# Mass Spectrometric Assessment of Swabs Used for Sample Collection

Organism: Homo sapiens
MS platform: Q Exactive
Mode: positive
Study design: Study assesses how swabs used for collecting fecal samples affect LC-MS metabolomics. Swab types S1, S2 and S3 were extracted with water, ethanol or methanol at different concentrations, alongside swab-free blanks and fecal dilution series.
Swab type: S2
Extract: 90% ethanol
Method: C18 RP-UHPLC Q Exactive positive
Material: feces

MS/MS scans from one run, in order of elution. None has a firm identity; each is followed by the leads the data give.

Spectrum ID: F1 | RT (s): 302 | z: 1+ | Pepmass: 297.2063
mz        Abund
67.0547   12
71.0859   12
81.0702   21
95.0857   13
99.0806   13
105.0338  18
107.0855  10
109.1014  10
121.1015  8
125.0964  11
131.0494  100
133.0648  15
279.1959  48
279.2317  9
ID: Ion formula probably C17H29O4+.
Peak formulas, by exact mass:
  67.0547 = C5H7+
  71.0859 = C5H11+
  81.0702 = C6H9+
  95.0857 = C7H11+
  99.0806 = C6H11O+
  105.0338 = C7H5O+
  107.0855 = C8H11+
  109.1014 = C8H13+
  121.1015 = C9H13+
  125.0964 = C8H13O+
  131.0494 = C9H7O+
  133.0648 = C9H9O+
  279.1959 = C17H27O3+

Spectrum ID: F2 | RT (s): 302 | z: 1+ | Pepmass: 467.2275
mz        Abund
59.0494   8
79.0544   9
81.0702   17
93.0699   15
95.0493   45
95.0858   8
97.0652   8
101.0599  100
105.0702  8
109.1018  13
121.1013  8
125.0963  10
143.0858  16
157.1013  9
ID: C24H35O9+; most likely C24H34O9 as [M+H]+. No structure assigned.
Peak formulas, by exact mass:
  59.0494 = C3H7O+
  79.0544 = C6H7+
  81.0702 = C6H9+
  93.0699 = C7H9+
  95.0493 = C6H7O+
  95.0858 = C7H11+
  97.0652 = C6H9O+
  101.0599 = C5H9O2+
  105.0702 = C8H9+
  109.1018 = C8H13+
  121.1013 = C9H13+
  125.0963 = C8H13O+
  143.0858 = C11H11+
  157.1013 = C12H13+

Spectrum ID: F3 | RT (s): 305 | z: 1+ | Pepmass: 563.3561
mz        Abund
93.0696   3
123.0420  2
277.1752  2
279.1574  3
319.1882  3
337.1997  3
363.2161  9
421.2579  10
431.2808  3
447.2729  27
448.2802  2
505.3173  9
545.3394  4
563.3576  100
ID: C30H52NaO8+; most likely C30H52O8 as [M+Na]+. No structure assigned.
Candidates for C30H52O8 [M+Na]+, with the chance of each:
  CC(C)(O)C=CCC(C)(O)C1CCC(C)(C2CCC(C3(C)CCC(C(C)(O)CC=CC(C)(C)OO)O3)O2)O1: 0.12
  none of these: 0.88
Peak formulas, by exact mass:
  93.0696 = C7H9+
  123.0420 = C5H8NaO2+
  279.1574 = C14H24NaO4+
  319.1882 = C17H28NaO4+
  337.1997 = C17H30NaO5+
  447.2729 = C24H40NaO6+
  563.3576 = C30H52NaO8+ (precursor)

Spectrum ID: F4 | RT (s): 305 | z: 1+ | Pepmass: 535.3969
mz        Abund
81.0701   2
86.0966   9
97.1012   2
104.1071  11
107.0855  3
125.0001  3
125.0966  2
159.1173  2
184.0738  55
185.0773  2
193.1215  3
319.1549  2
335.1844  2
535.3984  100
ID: By mass alone: 104.1071 C5H14NO+, 86.0966 C5H12N+. Commonly read as 104.1071 (choline), though other structures fit. No formula scored well. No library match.

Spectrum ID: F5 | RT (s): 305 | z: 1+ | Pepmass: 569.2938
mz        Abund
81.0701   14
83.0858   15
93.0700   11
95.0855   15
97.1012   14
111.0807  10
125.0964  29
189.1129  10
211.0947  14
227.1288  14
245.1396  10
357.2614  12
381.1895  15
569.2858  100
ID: By mass alone: 125.0964 C8H13O+, 111.0807 C7H11O+, 97.1012 C7H13+, 95.0855 C7H11+, 93.0700 C7H9+, 83.0858 C6H11+, 81.0701 C6H9+. Ranked ion formulas (unconfirmed): C27H46NaO11+ (100% of fragment height); C33H45O6S+ (95% of fragment height). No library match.

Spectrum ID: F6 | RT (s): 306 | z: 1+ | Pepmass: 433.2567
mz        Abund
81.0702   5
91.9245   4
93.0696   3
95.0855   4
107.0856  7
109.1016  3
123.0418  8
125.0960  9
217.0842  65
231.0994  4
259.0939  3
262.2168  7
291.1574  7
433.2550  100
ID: Ion formula probably C23H38NaO6+. Another ion of the same compound would help confirm this.
Peak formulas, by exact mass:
  81.0702 = C6H9+
  93.0696 = C7H9+
  95.0855 = C7H11+
  107.0856 = C8H11+
  109.1016 = C8H13+
  123.0418 = C5H8NaO2+
  125.0960 = C8H13O+
  217.0842 = C11H14NaO3+
  231.0994 = C12H16NaO3+
  259.0939 = C13H16NaO4+
  291.1574 = C15H24NaO4+
  433.2550 = C23H38NaO6+ (precursor)

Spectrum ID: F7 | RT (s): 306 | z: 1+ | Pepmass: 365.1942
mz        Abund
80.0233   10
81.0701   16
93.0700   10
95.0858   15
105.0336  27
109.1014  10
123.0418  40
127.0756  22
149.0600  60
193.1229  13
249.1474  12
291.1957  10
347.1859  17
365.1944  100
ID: Ion formula probably C18H30NaO6+.
Peak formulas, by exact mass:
  81.0701 = C6H9+
  93.0700 = C7H9+
  95.0858 = C7H11+
  105.0336 = C7H5O+
  109.1014 = C8H13+
  123.0418 = C5H8NaO2+
  127.0756 = C7H11O2+
  149.0600 = C9H9O2+
  193.1229 = C12H17O2+
  249.1474 = C13H22NaO3+
  291.1957 = C18H27O3+
  365.1944 = C18H30NaO6+ (precursor)

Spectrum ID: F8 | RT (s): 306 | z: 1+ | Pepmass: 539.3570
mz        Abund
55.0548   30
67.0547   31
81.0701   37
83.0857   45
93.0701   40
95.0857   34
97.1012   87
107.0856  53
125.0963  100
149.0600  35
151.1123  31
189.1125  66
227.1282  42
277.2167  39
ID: Ion formula probably C30H51O8+.
Peak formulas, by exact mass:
  55.0548 = C4H7+
  67.0547 = C5H7+
  81.0701 = C6H9+
  83.0857 = C6H11+
  93.0701 = C7H9+
  95.0857 = C7H11+
  97.1012 = C7H13+
  107.0856 = C8H11+
  125.0963 = C8H13O+
  149.0600 = C9H9O2+
  151.1123 = C10H15O+
  189.1125 = C9H17O4+
  227.1282 = C12H19O4+
  277.2167 = C18H29O2+

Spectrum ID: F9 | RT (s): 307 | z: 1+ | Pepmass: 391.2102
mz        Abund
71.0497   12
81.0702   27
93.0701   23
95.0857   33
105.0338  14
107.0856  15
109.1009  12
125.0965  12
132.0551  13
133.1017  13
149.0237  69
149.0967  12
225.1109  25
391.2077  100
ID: C20H32NaO6+; most likely C20H32O6 as [M+Na]+. No structure assigned. A better scan would help confirm this.
Peak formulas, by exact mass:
  71.0497 = C4H7O+
  81.0702 = C6H9+
  93.0701 = C7H9+
  95.0857 = C7H11+
  105.0338 = C7H5O+
  107.0856 = C8H11+
  109.1009 = C8H13+
  125.0965 = C8H13O+
  133.1017 = C10H13+
  149.0237 = C8H5O3+
  149.0967 = C10H13O+
  225.1109 = C10H18NaO4+
  391.2077 = C20H32NaO6+ (precursor)

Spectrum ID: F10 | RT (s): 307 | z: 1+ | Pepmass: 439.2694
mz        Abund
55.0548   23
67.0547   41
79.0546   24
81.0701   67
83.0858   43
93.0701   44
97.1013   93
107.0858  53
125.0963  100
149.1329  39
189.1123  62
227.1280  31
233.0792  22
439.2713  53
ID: Ion formula probably C24H39O7+.
Peak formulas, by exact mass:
  55.0548 = C4H7+
  67.0547 = C5H7+
  79.0546 = C6H7+
  81.0701 = C6H9+
  83.0858 = C6H11+
  93.0701 = C7H9+
  97.1013 = C7H13+
  107.0858 = C8H11+
  125.0963 = C8H13O+
  149.1329 = C11H17+
  189.1123 = C9H17O4+
  227.1280 = C12H19O4+
  439.2713 = C24H39O7+ (precursor)

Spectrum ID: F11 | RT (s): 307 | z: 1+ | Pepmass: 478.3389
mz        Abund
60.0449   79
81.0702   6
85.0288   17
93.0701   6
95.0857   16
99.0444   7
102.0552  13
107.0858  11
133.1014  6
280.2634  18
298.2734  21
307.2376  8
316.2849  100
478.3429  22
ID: By mass alone: 133.1014 C10H13+, 107.0858 C8H11+, 102.0552 C4H8NO2+, 99.0444 C5H7O2+, 95.0857 C7H11+, 93.0701 C7H9+, 85.0288 C4H5O2+, 81.0702 C6H9+, 60.0449 C2H6NO+. Ranked ion formulas (unconfirmed): C24H48NO8+ (96% of fragment height). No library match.

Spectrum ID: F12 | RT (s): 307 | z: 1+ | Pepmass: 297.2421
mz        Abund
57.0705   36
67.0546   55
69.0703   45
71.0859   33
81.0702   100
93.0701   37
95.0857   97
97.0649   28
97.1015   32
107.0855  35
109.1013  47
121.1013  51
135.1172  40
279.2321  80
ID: A weak lead: FA 18:1;O2, C18H34O4, [M+H-H2O]+.
Peak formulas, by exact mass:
  57.0705 = C4H9+
  67.0546 = C5H7+
  69.0703 = C5H9+
  71.0859 = C5H11+
  81.0702 = C6H9+
  93.0701 = C7H9+
  95.0857 = C7H11+
  97.0649 = C6H9O+
  97.1015 = C7H13+
  107.0855 = C8H11+
  109.1013 = C8H13+
  121.1013 = C9H13+
  135.1172 = C10H15+
  279.2321 = C18H31O2+

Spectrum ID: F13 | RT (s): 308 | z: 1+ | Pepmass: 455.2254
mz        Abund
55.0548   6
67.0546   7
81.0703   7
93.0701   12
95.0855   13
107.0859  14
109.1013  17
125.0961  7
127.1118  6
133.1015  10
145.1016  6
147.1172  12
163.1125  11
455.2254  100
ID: By mass alone: 163.1125 C11H15O+, 147.1172 C11H15+, 145.1016 C11H13+, 133.1015 C10H13+, 127.1118 C8H15O+, 125.0961 C8H13O+, 109.1013 C8H13+, 107.0859 C8H11+, 95.0855 C7H11+, 93.0701 C7H9+, 81.0703 C6H9+, 67.0546 C5H7+, 55.0548 C4H7+. No formula scored well. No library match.

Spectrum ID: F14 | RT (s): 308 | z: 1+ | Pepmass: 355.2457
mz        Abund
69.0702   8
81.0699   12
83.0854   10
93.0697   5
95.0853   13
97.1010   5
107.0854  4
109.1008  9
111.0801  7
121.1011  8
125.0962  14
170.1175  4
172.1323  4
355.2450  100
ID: Ion formula probably C18H36NaO5+. Another ion of the same compound would help confirm this.
Peak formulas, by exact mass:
  69.0702 = C5H9+
  81.0699 = C6H9+
  83.0854 = C6H11+
  93.0697 = C7H9+
  95.0853 = C7H11+
  97.1010 = C7H13+
  107.0854 = C8H11+
  109.1008 = C8H13+
  111.0801 = C7H11O+
  121.1011 = C9H13+
  125.0962 = C8H13O+
  355.2450 = C18H36NaO5+ (precursor)

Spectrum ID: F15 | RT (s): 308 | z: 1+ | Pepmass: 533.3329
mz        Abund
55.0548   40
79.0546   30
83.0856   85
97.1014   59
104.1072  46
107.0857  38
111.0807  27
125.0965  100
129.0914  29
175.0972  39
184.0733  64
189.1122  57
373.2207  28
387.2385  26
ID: By mass alone: 129.0914 C7H13O2+, 125.0965 C8H13O+, 111.0807 C7H11O+, 107.0857 C8H11+, 104.1072 C5H14NO+, 97.1014 C7H13+, 83.0856 C6H11+, 79.0546 C6H7+, 55.0548 C4H7+. Commonly read as 104.1072 (choline), though other structures fit. Ranked ion formulas (unconfirmed): C28H45N4O6+ (100% of fragment height). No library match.

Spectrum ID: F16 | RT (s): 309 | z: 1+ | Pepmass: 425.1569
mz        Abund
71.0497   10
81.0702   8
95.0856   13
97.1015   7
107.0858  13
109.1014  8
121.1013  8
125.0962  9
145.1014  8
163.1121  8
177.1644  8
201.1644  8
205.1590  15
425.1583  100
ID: Ion formula probably C22H26NaO7+. A better scan would help confirm this.
Peak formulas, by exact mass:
  71.0497 = C4H7O+
  81.0702 = C6H9+
  95.0856 = C7H11+
  97.1015 = C7H13+
  107.0858 = C8H11+
  109.1014 = C8H13+
  121.1013 = C9H13+
  125.0962 = C8H13O+
  145.1014 = C11H13+
  163.1121 = C11H15O+
  177.1644 = C13H21+
  201.1644 = C15H21+
  205.1590 = C14H21O+
  425.1583 = C22H26NaO7+ (precursor)

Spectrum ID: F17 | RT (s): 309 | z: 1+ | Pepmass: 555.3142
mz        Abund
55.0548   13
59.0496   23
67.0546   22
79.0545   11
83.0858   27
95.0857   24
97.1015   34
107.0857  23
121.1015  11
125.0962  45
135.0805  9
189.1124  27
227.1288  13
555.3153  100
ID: Ion formula probably C27H48NaO10+.
Peak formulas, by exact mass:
  55.0548 = C4H7+
  59.0496 = C3H7O+
  67.0546 = C5H7+
  79.0545 = C6H7+
  83.0858 = C6H11+
  95.0857 = C7H11+
  97.1015 = C7H13+
  107.0857 = C8H11+
  121.1015 = C9H13+
  125.0962 = C8H13O+
  135.0805 = C9H11O+
  189.1124 = C9H17O4+
  227.1288 = C12H19O4+
  555.3153 = C27H48NaO10+ (precursor)

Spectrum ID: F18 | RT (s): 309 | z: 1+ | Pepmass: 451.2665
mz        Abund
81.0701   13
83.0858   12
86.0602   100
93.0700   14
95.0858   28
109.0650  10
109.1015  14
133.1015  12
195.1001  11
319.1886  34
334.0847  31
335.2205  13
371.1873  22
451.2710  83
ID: By mass alone: 133.1015 C10H13+, 109.1015 C8H13+, 109.0650 C7H9O+, 95.0858 C7H11+, 93.0700 C7H9+, 86.0602 C4H8NO+, 83.0858 C6H11+, 81.0701 C6H9+. No formula scored well. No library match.

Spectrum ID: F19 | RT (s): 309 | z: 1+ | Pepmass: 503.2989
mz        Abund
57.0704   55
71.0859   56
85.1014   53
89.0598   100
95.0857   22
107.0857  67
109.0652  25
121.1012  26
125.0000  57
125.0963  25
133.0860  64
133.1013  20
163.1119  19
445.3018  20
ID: By mass alone: 163.1119 C11H15O+, 133.1013 C10H13+, 133.0860 C6H13O3+, 125.0963 C8H13O+, 121.1012 C9H13+, 109.0652 C7H9O+, 107.0857 C8H11+, 95.0857 C7H11+, 89.0598 C4H9O2+, 85.1014 C6H13+, 71.0859 C5H11+, 57.0704 C4H9+. Commonly read as 133.0860 (polyethylene glycol unit), 89.0598 (polyethylene glycol unit), though other structures fit. Ranked ion formulas (unconfirmed): C29H43O7+ (90% of fragment height); C27H44NaO7+ (96% of fragment height). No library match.

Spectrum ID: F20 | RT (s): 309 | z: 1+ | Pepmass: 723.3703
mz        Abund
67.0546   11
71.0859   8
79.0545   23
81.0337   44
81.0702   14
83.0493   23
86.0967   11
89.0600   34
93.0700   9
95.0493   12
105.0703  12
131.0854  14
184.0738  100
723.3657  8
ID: By mass alone: 131.0854 C10H11+, 105.0703 C8H9+, 95.0493 C6H7O+, 93.0700 C7H9+, 89.0600 C4H9O2+, 86.0967 C5H12N+, 83.0493 C5H7O+, 81.0702 C6H9+, 81.0337 C5H5O+, 79.0545 C6H7+, 71.0859 C5H11+, 67.0546 C5H7+. Commonly read as 89.0600 (polyethylene glycol unit), though other structures fit. Ranked ion formulas (unconfirmed): C36H55N2O13+ (93% of fragment height). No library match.

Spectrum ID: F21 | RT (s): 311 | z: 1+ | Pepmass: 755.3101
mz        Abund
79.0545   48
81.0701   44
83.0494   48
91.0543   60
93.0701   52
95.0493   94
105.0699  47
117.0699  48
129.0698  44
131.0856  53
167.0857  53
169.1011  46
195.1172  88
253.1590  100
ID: Ion formula probably C34H52NaO17+. Another ion of the same compound would help confirm this.
Peak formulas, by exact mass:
  79.0545 = C6H7+
  81.0701 = C6H9+
  83.0494 = C5H7O+
  91.0543 = C7H7+
  93.0701 = C7H9+
  95.0493 = C6H7O+
  105.0699 = C8H9+
  117.0699 = C9H9+
  129.0698 = C10H9+
  131.0856 = C10H11+
  167.0857 = C13H11+
  169.1011 = C13H13+
  195.1172 = C15H15+
  253.1590 = C18H21O+

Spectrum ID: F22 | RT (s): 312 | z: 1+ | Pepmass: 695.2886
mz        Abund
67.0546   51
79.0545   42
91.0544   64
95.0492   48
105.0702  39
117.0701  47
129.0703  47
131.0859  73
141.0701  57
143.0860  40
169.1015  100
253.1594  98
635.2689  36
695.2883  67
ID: C32H48NaO15+; most likely C32H48O15 as [M+Na]+. No structure assigned. Another ion of the same compound would help confirm this.
Peak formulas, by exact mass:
  67.0546 = C5H7+
  79.0545 = C6H7+
  91.0544 = C7H7+
  95.0492 = C6H7O+
  105.0702 = C8H9+
  117.0701 = C9H9+
  129.0703 = C10H9+
  131.0859 = C10H11+
  141.0701 = C11H9+
  143.0860 = C11H11+
  169.1015 = C13H13+
  253.1594 = C18H21O+
  635.2689 = C30H44NaO13+
  695.2883 = C32H48NaO15+ (precursor)

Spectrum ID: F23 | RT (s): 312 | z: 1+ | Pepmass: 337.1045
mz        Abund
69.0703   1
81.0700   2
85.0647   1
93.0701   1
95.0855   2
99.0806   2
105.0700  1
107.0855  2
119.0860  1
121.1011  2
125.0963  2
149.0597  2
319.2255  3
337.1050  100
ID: C18H18NaO5+; most likely C18H18O5 as [M+Na]+. No structure assigned. A better scan would help confirm this.
Peak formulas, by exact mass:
  69.0703 = C5H9+
  81.0700 = C6H9+
  85.0647 = C5H9O+
  93.0701 = C7H9+
  95.0855 = C7H11+
  99.0806 = C6H11O+
  105.0700 = C8H9+
  107.0855 = C8H11+
  119.0860 = C9H11+
  121.1011 = C9H13+
  125.0963 = C8H13O+
  149.0597 = C9H9O2+
  337.1050 = C18H18NaO5+ (precursor)

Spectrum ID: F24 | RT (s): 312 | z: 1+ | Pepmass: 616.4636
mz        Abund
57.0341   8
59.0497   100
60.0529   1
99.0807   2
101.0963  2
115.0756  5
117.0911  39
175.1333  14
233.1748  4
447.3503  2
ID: Likely PPG (10), CC(O)COC(C)COC(C)COC(C)COC(C)COC(C)COC(C)COC(C)COC(C)COC(C)CO (C30H62O11, [M+NH4]+).
Candidates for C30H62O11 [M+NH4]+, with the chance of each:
  PPG (10), CC(O)COC(C)COC(C)COC(C)COC(C)COC(C)COC(C)COC(C)COC(C)COC(C)CO: 0.81
  CC(O)COC(C)COC(C)COC(C)COC(C)COCC(C)OCC(C)OCC(C)OCC(C)OCC(C)O: 0.06
  none of these: 0.13
Peak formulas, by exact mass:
  57.0341 = C3H5O+
  59.0497 = C3H7O+
  115.0756 = C6H11O2+
  117.0911 = C6H13O2+
  175.1333 = C9H19O3+

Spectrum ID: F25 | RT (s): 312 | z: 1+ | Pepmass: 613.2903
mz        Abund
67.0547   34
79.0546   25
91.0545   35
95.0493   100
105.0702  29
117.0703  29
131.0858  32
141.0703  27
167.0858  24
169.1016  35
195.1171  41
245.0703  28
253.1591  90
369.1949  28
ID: By mass alone: 169.1016 C13H13+, 141.0703 C11H9+, 131.0858 C10H11+, 117.0703 C9H9+, 105.0702 C8H9+, 95.0493 C6H7O+, 91.0545 C7H7+, 79.0546 C6H7+, 67.0547 C5H7+. Commonly read as 91.0545 (benzyl or tropylium), though other structures fit. Ranked ion formulas (unconfirmed): C36H41N2O7+ (100% of fragment height). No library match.

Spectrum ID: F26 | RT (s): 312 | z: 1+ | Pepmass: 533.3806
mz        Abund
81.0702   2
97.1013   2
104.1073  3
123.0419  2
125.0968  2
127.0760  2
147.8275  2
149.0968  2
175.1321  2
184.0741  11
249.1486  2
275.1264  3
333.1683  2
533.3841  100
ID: By mass alone: 149.0968 C10H13O+, 127.0760 C7H11O2+, 125.0968 C8H13O+, 104.1073 C5H14NO+, 97.1013 C7H13+, 81.0702 C6H9+. Commonly read as 104.1073 (choline), though other structures fit. No formula scored well. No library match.

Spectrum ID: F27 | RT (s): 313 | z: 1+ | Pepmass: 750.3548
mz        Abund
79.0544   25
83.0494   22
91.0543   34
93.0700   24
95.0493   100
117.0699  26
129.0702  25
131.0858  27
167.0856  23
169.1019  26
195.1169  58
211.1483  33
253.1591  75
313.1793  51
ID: C34H56NO17+; most likely C34H52O17 as [M+NH4]+. No structure assigned.
Peak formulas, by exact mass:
  79.0544 = C6H7+
  83.0494 = C5H7O+
  91.0543 = C7H7+
  93.0700 = C7H9+
  95.0493 = C6H7O+
  117.0699 = C9H9+
  129.0702 = C10H9+
  131.0858 = C10H11+
  167.0856 = C13H11+
  169.1019 = C13H13+
  195.1169 = C15H15+
  211.1483 = C16H19+
  253.1591 = C18H21O+
  313.1793 = C20H25O3+

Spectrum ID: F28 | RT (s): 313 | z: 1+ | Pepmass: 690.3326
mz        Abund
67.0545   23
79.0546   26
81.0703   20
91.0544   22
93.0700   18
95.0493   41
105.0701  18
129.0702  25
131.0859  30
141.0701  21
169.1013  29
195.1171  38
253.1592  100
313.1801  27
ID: C32H52NO15+; most likely C32H48O15 as [M+NH4]+. No structure assigned.
Peak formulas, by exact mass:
  67.0545 = C5H7+
  79.0546 = C6H7+
  81.0703 = C6H9+
  91.0544 = C7H7+
  93.0700 = C7H9+
  95.0493 = C6H7O+
  105.0701 = C8H9+
  129.0702 = C10H9+
  131.0859 = C10H11+
  141.0701 = C11H9+
  169.1013 = C13H13+
  195.1171 = C15H15+
  253.1592 = C18H21O+
  313.1801 = C20H25O3+

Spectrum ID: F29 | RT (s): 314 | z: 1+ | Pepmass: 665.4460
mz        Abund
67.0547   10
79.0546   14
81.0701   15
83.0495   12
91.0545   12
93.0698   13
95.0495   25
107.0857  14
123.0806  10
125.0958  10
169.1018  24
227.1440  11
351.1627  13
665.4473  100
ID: Ion formula probably C32H66NaO12+. Another ion of the same compound would help confirm this.
Peak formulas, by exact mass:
  67.0547 = C5H7+
  79.0546 = C6H7+
  81.0701 = C6H9+
  83.0495 = C5H7O+
  91.0545 = C7H7+
  93.0698 = C7H9+
  95.0495 = C6H7O+
  107.0857 = C8H11+
  123.0806 = C8H11O+
  125.0958 = C8H13O+
  169.1018 = C13H13+
  227.1440 = C16H19O+
  351.1627 = C13H28NaO9+
  665.4473 = C32H66NaO12+ (precursor)
